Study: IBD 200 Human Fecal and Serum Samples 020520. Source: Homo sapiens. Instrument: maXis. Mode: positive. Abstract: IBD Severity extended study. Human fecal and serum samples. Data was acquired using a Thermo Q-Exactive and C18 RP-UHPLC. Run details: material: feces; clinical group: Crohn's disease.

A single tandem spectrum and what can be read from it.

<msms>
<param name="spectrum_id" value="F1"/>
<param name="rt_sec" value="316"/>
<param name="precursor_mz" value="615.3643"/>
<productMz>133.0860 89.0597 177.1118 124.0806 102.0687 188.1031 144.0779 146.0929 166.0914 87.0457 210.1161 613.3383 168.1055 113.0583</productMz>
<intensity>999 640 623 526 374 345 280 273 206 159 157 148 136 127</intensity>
<ann>"C6H13O3+" "C4H9O2+" "" "" "" "" "" "" "" "" "" "" "" ""</ann>
</msms>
Tentative composition C28H55O14+. This spectrum alone may not be enough to confirm it. (p = 0.55)
